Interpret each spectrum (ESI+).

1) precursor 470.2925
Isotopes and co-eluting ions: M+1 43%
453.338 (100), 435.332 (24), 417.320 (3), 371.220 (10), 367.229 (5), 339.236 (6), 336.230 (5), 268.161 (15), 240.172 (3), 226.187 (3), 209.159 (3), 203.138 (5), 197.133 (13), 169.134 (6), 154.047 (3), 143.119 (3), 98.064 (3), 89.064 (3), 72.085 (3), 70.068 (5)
Ion formula probably C22H40N5O6+. Much of the strong signal is not assigned to this ion. Retention time: 1.6 min.

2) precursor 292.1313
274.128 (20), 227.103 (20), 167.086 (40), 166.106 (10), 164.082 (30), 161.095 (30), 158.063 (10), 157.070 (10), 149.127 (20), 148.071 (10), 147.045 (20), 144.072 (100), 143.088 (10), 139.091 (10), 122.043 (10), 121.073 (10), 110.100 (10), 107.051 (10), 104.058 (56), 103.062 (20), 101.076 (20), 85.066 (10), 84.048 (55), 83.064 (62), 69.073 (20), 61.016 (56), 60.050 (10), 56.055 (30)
Ion formula probably C11H22N3O4S+. Retention time: 1.5 min.
Annotated peaks: 107.051 C7H7O+ (C4H15N3O3S lost); 147.045 C9H7O2+ (C2H15N3O2S lost); 148.071 C4H10N3O3+ (C7H12OS lost); 157.070 C8H13OS+ (C3H9N3O3 lost); 158.063 C7H12NOS+ (C4H10N2O3 lost); 164.082 C8H10N3O+ (C3H12O3S lost); 167.086 C5H15N2O2S+ (C6H7NO2 lost); 227.103 C10H15N2O4+ (CH7NS lost)

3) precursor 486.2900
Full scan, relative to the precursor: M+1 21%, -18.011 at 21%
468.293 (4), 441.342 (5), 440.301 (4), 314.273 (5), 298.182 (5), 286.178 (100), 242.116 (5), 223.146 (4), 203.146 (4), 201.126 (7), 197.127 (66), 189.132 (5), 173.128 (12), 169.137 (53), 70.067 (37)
C22H40N5O7+; most likely C22H39N5O7 as [M+H]+. No structure assigned. Retention time: 1.5 min.
Ranked candidates for C22H39N5O7 [M+H]+: CC(NC(=O)C(NC(=O)C1CCCN1C(=O)C(NC(=O)C(N)C(C)O)C(C)C)C(C)C)C(=O)O (in silico): 0.11; not listed: 0.89
Annotated peaks: 70.067 C4H8N+; 197.127 C5H17N4O4+; 201.126 C9H17N2O3+; 242.116 C10H16N3O4+; 286.178 C13H24N3O4+; 298.182 C19H24NO2+ (C3H16N4O5 lost); 314.273 C18H36NO3+ (C4H4N4O4 lost)

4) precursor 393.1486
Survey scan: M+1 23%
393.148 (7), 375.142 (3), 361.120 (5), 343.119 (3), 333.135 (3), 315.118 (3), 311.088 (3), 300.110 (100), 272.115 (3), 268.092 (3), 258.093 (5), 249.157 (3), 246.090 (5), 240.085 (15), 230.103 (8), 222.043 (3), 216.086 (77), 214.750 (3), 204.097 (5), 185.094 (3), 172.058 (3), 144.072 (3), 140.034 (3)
[M+H]+ of C16H20N6O6; best candidate, uncertain: COC(=O)NC(C(=O)OC)C(O)Cc1c(C)nc2n(C)c3nc[nH]c3c(=O)n12. Retention time: 1.6 min.
Ranked candidates for C16H20N6O6 [M+H]+: COC(=O)NC(C(=O)OC)C(O)Cc1c(C)nc2n(C)c3nc[nH]c3c(=O)n12: 0.62; COC(=O)NC(CC(O)c1c(C)nc2n(C)c3nc[nH]c3c(=O)n12)C(=O)OC (in silico): 0.03; not listed: 0.35
Annotated peaks: 246.090 C12H12N3O3+ (C4H9N3O3 lost); 300.110 C14H14N5O3+ (C2H7NO3 lost)

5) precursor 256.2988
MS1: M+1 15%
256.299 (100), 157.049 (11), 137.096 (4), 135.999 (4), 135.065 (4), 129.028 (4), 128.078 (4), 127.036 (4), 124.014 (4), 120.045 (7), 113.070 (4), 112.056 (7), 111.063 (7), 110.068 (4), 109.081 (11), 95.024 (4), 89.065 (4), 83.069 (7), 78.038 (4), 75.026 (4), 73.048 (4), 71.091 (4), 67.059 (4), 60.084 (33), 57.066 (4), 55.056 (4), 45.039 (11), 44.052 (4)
Ion formula probably C17H38N+. A better scan would help confirm this. Retention time: 1.6 min.

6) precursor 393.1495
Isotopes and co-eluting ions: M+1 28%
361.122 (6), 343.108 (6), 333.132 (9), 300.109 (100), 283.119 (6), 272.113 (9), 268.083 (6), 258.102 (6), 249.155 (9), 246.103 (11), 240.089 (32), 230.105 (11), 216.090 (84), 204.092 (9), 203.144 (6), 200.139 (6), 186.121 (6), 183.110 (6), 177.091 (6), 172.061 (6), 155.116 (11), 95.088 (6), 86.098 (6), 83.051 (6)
[M+H]+ of C16H20N6O6; best candidate, uncertain: COC(=O)NC(C(=O)OC)C(O)Cc1c(C)nc2n(C)c3nc[nH]c3c(=O)n12. Retention time: 1.6 min.
Ranked candidates for C16H20N6O6 [M+H]+: COC(=O)NC(C(=O)OC)C(O)Cc1c(C)nc2n(C)c3nc[nH]c3c(=O)n12: 0.63; COC(=O)NC(CC(O)c1c(C)nc2n(C)c3nc[nH]c3c(=O)n12)C(=O)OC (in silico): 0.03; not listed: 0.34
Annotated peaks: 83.051 C5H7O+; 86.098 C5H12N+; 95.088 C7H11+; 172.061 C7H10NO4+; 183.110 C4H15N4O4+; 258.102 C12H12N5O2+ (C4H9NO4 lost); 272.113 C12H18NO6+ (C4H3N5 lost); 333.132 C14H17N6O4+ (C2H4O2 lost)

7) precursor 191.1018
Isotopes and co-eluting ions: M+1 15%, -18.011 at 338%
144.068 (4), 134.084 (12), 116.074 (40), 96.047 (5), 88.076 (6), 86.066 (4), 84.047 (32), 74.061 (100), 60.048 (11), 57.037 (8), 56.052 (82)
Ion formula probably C7H15N2O4+. A better scan would help confirm this. Much of the strong signal is not assigned to this ion. Retention time: 1.5 min.

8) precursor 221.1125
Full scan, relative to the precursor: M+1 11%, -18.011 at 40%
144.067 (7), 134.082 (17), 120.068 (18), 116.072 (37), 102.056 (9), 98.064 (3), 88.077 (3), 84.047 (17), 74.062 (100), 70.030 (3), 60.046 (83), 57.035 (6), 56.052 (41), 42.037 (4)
C8H17N2O5+; most likely C8H16N2O5 as [M+H]+. No structure assigned. Much of the strong signal is not assigned to this ion. Retention time: 1.6 min.

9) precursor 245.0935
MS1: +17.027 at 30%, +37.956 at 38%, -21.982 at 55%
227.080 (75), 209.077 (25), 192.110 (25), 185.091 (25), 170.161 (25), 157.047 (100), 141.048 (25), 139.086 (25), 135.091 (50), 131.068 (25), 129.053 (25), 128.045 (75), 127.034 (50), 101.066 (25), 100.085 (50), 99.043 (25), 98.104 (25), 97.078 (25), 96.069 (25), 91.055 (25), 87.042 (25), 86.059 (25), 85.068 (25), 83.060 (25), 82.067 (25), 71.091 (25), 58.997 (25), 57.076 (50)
Fragments with one fitting formula: 97.078 C5H9N2+, 91.055 C7H7+, 86.059 C4H8NO+, 82.067 C5H8N+. Retention time: 1.5 min.

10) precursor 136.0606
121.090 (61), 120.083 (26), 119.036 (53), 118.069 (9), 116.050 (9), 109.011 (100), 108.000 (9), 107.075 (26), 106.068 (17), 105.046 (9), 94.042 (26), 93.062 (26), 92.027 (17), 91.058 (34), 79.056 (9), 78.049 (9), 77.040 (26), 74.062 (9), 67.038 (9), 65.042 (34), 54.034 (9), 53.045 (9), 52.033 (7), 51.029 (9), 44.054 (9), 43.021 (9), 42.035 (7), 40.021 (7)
Ion formula probably C5H6N5+. This spectrum alone may not be enough to confirm it. Much of the strong signal is not assigned to this ion. Retention time: 1.6 min.

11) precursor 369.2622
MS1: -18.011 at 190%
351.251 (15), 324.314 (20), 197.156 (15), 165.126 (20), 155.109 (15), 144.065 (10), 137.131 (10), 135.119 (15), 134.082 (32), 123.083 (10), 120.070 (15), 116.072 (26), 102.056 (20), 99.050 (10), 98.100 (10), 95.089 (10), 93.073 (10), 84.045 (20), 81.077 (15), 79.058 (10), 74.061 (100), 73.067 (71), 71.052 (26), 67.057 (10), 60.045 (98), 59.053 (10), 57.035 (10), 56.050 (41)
Fragments with one fitting formula: 155.109 C9H15O2+, 135.119 C10H15+, 134.082 C5H12NO3+, 116.072 C5H10NO2+, 102.056 C4H8NO2+, 84.045 C4H6NO+, 74.061 C3H8NO+, 73.067 C4H9O+, 60.045 C2H6NO+, 57.035 C3H5O+, 56.050 C3H6N+. Retention time: 1.6 min.

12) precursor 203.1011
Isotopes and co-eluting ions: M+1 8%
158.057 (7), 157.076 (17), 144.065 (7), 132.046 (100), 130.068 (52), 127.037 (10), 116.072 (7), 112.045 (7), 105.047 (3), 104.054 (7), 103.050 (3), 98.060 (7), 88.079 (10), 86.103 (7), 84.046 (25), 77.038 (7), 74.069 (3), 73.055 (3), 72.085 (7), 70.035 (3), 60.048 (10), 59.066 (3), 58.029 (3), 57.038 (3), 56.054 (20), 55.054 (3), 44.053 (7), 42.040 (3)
C8H15N2O4+; most likely C8H16N2O5 as [M+H-H2O]+. No structure assigned. Likely class: Carboxylic acids and derivatives. Another ion of the same compound would help confirm this. Retention time: 1.6 min.
Annotated peaks: 77.038 C6H5+ (C2H10N2O4 lost); 84.046 C4H6NO+ (C4H9NO3 lost); 98.060 C5H8NO+ (C3H7NO3 lost); 116.072 C5H10NO2+ (C3H5NO2 lost); 132.046 C8H6NO+ (H9NO3 lost); 144.065 C6H10NO3+ (C2H5NO lost)

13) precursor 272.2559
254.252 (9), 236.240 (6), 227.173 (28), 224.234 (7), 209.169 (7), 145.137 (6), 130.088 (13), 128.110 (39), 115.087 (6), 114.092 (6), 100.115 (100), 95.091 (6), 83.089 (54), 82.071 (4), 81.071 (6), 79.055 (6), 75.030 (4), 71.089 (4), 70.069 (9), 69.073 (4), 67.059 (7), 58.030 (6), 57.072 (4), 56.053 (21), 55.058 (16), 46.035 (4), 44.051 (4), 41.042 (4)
Fragments with one fitting formula: 58.030 C2H4NO+. Retention time: 1.6 min.

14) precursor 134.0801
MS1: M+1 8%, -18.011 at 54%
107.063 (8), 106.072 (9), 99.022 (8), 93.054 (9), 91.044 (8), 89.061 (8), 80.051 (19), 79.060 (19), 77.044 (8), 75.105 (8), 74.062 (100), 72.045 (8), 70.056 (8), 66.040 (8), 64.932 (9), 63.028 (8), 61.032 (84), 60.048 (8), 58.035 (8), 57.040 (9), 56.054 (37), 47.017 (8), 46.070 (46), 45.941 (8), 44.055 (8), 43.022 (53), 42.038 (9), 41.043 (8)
Ion formula probably C5H12NO3+. Possibly formed in the source. Much of the strong signal is not assigned to this ion. Retention time: 1.6 min.

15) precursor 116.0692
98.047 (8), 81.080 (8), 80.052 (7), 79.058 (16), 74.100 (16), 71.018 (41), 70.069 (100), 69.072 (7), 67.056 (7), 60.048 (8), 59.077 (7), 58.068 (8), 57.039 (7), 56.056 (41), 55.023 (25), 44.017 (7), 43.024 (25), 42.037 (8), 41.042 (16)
Ion formula probably C5H10NO2+. Possibly formed in the source. Much of the strong signal is not assigned to this ion. Retention time: 1.6 min.

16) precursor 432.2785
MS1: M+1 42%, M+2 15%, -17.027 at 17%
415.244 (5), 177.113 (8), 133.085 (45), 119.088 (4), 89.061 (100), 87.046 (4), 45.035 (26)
Ion formula probably C18H42NO10+. This spectrum alone may not be enough to confirm it. Retention time: 1.5 min.
Ranked candidates for C18H38O10 [M+NH4]+: Nonaethylene glycol, OCCOCCOCCOCCOCCOCCOCCOCCOCCO: 0.55; not listed: 0.45
Annotated peaks: 89.061 C4H9O2+; 177.113 C8H17O4+

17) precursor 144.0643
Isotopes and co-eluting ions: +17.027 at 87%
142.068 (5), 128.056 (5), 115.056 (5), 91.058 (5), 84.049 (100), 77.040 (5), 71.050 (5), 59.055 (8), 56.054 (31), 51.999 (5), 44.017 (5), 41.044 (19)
Ion formula probably C6H10NO3+. This spectrum alone may not be enough to confirm it. Much of the strong signal is not assigned to this ion. Retention time: 1.6 min.

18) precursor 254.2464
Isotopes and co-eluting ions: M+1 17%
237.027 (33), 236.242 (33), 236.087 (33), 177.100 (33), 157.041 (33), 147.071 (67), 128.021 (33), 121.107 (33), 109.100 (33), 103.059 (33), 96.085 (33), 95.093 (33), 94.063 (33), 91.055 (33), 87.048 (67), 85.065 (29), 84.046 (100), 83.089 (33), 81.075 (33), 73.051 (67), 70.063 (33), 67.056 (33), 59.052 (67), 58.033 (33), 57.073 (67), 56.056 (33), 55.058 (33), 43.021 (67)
The ion is C16H32NO+. Another ion of the same compound would help confirm this. Much of the strong signal is not assigned to this ion. Retention time: 1.6 min.

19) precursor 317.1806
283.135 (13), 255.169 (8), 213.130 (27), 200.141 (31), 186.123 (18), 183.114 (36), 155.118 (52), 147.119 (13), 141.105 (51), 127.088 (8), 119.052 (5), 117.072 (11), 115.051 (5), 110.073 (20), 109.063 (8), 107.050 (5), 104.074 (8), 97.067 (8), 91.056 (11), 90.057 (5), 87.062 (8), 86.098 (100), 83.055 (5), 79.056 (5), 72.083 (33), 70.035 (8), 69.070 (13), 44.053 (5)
Fragments with one fitting formula: 147.119 C11H15+, 97.067 C6H9O+, 86.098 C5H12N+, 79.056 C6H7+, 72.083 C4H10N+, 69.070 C5H9+. Retention time: 1.6 min.

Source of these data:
Sample origin: Haliotis discus hannai
Mass spectrometer: ABI Sciex 5600 TripleTOF
Method: positive ion mode, HILIC
Acclimation: 30 °C for 62 days
Material: hepatopancreas
Treatment: 31 °C acute heat for 3 hours
This injection: heat exposure: group H exposure to 31°C for 3hours; chromatography: HILIC; Acquity UPLC BEH Amide (100 x 2.1mm, 1.7µm)
Data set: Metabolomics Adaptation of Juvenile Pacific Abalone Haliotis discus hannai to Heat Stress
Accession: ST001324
